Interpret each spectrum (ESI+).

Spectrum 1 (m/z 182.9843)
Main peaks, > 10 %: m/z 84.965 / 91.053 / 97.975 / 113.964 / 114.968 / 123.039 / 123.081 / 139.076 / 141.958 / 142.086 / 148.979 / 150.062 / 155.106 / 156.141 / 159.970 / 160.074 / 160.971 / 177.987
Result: Reads as inorganic or metal-containing ion. This scan alone may not settle the call. RT = 1.6 min

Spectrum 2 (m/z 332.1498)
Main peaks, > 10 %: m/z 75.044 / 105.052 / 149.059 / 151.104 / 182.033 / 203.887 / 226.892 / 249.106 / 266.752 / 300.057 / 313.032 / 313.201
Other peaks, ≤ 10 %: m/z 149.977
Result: Tentative composition C18H22NO5+. Much of the strong signal is not assigned to this ion. RT = 1.1 min

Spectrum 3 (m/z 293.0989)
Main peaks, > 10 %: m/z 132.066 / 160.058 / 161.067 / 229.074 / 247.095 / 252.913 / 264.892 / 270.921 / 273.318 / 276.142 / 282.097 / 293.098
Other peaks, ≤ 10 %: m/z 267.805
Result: Composition C10H17N2O8+; not identified further. RT = 1.5 min

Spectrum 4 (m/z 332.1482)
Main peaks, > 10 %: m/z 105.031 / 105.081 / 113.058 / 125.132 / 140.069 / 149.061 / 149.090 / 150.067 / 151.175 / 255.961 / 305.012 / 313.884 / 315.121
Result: Tentative composition C18H22NO5+. This scan alone may not settle the call. RT = 1.0 min

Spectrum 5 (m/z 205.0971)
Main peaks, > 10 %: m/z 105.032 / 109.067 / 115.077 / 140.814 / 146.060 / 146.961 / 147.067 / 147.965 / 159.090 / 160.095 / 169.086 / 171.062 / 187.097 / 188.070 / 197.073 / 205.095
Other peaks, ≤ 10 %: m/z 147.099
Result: Ion C11H13N2O2+, likely [M+H]+ of C11H12N2O2; structure open. Much of the strong signal is not assigned to this ion. RT = 1.3 min

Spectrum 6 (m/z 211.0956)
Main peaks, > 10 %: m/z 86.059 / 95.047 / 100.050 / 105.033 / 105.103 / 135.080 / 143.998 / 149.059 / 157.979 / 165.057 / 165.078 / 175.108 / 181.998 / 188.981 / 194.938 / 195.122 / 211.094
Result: Tentative composition C11H15O4+. This scan alone may not settle the call. RT = 1.4 min

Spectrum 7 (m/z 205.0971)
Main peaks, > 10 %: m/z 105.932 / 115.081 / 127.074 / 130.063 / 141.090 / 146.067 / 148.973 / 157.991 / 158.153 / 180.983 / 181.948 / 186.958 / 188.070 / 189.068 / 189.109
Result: Ion C11H13N2O2+, likely [M+H]+ of C11H12N2O2; structure open. Much of the strong signal is not assigned to this ion. RT = 1.3 min

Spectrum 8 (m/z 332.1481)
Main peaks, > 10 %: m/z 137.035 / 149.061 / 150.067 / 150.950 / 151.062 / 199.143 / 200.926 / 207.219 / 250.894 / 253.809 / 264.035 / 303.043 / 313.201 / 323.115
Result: Tentative composition C18H22NO5+. This scan alone may not settle the call. Much of the strong signal is not assigned to this ion. RT = 1.0 min

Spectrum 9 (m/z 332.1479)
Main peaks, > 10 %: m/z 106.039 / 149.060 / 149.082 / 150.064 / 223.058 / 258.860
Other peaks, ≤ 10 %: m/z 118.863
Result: Tentative composition C18H22NO5+. This scan alone may not settle the call. RT = 1.2 min

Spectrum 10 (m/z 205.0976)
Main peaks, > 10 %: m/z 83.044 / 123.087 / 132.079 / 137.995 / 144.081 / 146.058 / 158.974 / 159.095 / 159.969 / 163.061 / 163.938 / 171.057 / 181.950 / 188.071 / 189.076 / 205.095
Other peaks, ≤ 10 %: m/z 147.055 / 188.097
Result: Ion C11H13N2O2+, likely [M+H]+ of C11H12N2O2; structure open. RT = 1.6 min

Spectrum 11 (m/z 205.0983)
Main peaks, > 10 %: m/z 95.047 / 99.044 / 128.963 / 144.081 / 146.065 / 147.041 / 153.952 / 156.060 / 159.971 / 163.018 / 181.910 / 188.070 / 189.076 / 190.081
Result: Composition C11H13N2O2+; not identified further. This scan alone may not settle the call. Much of the strong signal is not assigned to this ion. RT = 1.5 min

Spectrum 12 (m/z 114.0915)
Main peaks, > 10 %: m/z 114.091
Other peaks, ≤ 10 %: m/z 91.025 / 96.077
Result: Composition C6H12NO+; not identified further. This scan alone may not settle the call. RT = 1.4 min

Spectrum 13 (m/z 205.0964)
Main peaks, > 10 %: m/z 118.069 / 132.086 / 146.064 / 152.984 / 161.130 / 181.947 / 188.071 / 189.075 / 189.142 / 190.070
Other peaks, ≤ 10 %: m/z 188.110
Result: Composition C11H13N2O2+; not identified further. This scan alone may not settle the call. Much of the strong signal is not assigned to this ion. RT = 1.6 min

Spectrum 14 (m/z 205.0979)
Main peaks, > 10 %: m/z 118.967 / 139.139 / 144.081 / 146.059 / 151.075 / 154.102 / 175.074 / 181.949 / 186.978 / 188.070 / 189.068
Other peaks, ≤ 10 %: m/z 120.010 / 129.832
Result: Ion C11H13N2O2+, likely [M+H]+ of C11H12N2O2; structure open. RT = 1.1 min

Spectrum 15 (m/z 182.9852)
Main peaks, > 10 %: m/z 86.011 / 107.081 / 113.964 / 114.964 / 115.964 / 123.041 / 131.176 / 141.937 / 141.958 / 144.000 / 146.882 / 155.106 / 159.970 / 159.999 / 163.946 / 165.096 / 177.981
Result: Reads as inorganic or metal-containing ion. This scan alone may not settle the call. RT = 1.6 min

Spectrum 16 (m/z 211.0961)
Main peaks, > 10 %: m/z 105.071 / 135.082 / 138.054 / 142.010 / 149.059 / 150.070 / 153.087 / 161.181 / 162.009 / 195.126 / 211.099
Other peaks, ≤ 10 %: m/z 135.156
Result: Tentative composition C11H15O4+. This scan alone may not settle the call. Much of the strong signal is not assigned to this ion. RT = 1.1 min

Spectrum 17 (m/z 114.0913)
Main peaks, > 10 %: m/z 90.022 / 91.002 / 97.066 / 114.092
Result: Composition C6H12NO+; not identified further. RT = 1.4 min

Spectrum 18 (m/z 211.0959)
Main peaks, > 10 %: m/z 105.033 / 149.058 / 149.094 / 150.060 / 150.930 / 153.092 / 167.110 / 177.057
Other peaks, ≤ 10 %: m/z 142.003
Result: Tentative composition C11H15O4+. This scan alone may not settle the call. Much of the strong signal is not assigned to this ion. RT = 1.4 min

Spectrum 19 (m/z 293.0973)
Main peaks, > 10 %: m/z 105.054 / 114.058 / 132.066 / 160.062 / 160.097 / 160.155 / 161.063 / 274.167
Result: Small ions: 160.097 C7H14NO3+, 160.062 C7H6N5+, 132.066 C5H10NO3+, 105.054 C4H9O3+. RT = 1.4 min

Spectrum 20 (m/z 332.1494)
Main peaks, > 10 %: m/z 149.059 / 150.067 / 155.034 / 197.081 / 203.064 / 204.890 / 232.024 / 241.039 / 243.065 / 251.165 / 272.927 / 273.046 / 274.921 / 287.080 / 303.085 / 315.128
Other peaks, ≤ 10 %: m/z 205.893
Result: Composition C18H22NO5+; not identified further. RT = 1.6 min

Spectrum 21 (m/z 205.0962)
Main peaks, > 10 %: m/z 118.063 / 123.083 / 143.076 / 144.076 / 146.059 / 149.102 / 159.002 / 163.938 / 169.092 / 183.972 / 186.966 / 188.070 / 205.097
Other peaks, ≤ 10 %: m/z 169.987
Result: Losses from the precursor: NH3 to 188.070. RT = 1.7 min

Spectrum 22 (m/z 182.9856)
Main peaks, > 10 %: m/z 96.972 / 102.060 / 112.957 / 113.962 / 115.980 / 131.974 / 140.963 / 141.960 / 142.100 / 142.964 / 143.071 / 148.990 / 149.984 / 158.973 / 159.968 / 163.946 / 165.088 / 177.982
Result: Reads as inorganic or metal-containing ion. RT = 0.9 min

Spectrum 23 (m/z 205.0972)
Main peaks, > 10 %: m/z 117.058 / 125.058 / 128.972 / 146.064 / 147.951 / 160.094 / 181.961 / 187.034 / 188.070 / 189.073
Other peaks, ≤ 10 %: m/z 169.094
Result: Ion C11H13N2O2+, likely [M+H]+ of C11H12N2O2; structure open. RT = 1.6 min

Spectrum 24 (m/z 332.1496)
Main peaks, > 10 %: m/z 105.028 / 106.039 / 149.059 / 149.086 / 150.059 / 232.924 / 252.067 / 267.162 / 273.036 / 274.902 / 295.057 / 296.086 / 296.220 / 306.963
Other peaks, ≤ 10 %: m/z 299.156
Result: Tentative composition C18H22NO5+. Much of the strong signal is not assigned to this ion. RT = 1.2 min

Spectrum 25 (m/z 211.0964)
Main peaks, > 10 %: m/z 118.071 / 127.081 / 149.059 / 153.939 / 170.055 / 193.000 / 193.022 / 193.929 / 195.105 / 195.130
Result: Tentative composition C11H15O4+. Much of the strong signal is not assigned to this ion. RT = 1.2 min

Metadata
Species: Homo sapiens
Acquired on: maXis
Extract: ethanol-water (1:1)
Clinical group: healthy
Method: C18 reverse phase, ESI positive, maXis
Material: skin swab
Project: Metabolites of psoriasis vs healthy skin Pilot study
